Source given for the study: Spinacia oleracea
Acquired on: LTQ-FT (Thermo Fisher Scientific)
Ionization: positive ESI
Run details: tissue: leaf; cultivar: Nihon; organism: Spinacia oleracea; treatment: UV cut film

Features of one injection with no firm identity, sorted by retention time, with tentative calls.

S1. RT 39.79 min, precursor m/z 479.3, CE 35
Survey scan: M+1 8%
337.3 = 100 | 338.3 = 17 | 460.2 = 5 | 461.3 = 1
Tentatively the lipid LPE 18:2 (C23H44NO7P, [M+H]+). What was isolated is the M+1 isotope of that ion. Confidence 0.66.

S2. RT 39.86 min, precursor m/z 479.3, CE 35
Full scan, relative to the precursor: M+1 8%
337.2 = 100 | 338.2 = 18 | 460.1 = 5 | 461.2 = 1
Ion formula probably C23H45NO7P+. What was isolated is the M+1 isotope of that ion.

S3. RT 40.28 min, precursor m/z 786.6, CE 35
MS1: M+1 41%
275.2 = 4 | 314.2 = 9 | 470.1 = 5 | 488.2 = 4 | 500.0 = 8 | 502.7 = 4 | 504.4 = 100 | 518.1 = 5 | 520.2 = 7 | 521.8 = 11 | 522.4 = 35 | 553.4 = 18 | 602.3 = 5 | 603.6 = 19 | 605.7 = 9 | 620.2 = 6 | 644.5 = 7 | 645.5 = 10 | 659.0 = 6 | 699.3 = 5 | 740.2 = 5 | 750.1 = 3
Ion formula probably C44H85NO8P+.

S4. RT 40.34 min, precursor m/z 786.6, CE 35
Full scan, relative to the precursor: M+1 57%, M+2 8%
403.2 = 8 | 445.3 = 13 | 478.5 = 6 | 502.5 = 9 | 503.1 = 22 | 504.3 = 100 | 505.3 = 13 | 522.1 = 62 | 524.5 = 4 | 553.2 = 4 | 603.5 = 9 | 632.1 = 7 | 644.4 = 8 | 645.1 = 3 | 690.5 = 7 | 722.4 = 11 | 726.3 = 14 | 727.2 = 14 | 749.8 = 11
Ion formula probably C44H85NO8P+.

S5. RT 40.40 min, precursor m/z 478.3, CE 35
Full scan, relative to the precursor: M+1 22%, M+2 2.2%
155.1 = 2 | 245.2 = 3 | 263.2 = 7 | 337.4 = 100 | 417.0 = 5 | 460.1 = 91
Ion formula probably C23H45NO7P+. A better scan would help confirm this.

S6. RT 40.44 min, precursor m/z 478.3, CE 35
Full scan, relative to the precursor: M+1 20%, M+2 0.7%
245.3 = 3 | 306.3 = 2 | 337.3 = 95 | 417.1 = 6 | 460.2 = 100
Ion formula probably C23H45NO7P+. A better scan would help confirm this.

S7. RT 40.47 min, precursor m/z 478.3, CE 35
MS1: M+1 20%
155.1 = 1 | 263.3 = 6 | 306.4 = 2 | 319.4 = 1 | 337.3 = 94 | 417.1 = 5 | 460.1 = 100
Ion formula probably C23H45NO7P+. A better scan would help confirm this.

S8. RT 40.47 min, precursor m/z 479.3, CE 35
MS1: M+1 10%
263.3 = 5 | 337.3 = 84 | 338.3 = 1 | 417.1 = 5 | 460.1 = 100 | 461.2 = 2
Ion formula probably C23H45NO7P+. What was isolated is the M+1 isotope of that ion.

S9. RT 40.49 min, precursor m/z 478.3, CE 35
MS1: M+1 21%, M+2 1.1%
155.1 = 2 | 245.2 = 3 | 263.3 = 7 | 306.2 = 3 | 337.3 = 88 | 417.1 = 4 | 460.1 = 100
Ion formula probably C23H45NO7P+. A better scan would help confirm this.

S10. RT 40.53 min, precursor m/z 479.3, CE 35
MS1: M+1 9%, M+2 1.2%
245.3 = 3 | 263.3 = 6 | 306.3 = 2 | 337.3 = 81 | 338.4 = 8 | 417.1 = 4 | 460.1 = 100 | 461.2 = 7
Ion formula probably C23H45NO7P+. What was isolated is the M+1 isotope of that ion.

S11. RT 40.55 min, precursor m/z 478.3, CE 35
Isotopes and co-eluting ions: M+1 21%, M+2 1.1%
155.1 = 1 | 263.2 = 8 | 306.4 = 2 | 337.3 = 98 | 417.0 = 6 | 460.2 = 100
Ion formula probably C23H45NO7P+. A better scan would help confirm this.

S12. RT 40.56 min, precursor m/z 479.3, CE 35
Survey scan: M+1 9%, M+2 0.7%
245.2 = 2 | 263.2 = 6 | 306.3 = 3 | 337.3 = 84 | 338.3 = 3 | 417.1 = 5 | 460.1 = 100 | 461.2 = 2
Ion formula probably C23H45NO7P+. What was isolated is the M+1 isotope of that ion.

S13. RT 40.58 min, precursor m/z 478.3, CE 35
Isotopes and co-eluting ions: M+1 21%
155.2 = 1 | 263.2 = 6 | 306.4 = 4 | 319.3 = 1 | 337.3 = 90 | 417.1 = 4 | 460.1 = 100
Ion formula probably C23H45NO7P+. A better scan would help confirm this.

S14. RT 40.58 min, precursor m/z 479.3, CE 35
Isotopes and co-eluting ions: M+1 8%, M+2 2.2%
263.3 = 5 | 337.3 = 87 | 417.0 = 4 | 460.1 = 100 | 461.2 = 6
Ion formula probably C23H45NO7P+. What was isolated is the M+1 isotope of that ion.

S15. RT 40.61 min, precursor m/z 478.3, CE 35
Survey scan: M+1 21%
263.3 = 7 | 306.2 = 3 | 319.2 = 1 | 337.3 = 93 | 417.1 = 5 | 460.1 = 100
Ion formula probably C23H45NO7P+. A better scan would help confirm this.

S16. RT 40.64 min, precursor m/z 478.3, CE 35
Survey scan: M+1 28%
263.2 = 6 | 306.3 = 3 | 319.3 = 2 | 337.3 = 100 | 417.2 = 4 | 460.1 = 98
Ion formula probably C23H45NO7P+. A better scan would help confirm this. Confidence 0.84.

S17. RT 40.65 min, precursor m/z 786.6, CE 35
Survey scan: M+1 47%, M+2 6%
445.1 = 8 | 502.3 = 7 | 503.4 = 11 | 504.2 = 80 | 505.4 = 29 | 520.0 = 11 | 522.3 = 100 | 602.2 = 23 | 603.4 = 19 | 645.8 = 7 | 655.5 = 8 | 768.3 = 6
Ion formula probably C44H85NO8P+.

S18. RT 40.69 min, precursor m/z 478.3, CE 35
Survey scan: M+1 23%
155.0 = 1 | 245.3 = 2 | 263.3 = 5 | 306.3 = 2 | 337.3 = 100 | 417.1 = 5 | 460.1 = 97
Likely the lipid LPE 18:2 (C23H44NO7P, [M+H]+). A better scan would help confirm this. Confidence 0.80.

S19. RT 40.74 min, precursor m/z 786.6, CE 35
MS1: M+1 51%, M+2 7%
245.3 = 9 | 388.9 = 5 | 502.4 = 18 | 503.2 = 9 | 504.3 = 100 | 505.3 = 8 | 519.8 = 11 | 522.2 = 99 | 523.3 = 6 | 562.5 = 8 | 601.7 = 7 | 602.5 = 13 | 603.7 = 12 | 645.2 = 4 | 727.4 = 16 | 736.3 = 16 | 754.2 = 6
Ion formula probably C44H85NO8P+.

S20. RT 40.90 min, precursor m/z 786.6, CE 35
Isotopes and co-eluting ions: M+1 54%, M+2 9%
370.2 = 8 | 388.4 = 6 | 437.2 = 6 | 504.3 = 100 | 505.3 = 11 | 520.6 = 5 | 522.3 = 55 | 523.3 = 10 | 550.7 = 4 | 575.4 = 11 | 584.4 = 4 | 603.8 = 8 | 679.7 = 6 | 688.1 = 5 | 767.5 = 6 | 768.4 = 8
Ion formula probably C44H85NO8P+.

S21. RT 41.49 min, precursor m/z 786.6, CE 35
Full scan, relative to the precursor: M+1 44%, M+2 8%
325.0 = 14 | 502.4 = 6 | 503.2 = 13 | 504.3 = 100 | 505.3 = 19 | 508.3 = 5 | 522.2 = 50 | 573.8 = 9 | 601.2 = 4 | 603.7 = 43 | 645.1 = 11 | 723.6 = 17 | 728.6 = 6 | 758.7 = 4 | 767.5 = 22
Ion formula probably C44H85NO8P+.

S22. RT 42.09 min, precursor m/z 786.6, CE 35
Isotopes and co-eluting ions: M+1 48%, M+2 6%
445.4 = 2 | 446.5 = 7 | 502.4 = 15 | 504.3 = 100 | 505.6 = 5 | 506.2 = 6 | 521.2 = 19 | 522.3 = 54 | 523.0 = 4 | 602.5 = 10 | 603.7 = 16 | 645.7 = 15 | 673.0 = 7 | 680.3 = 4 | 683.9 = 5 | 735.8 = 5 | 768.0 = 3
Ion formula probably C44H85NO8P+.
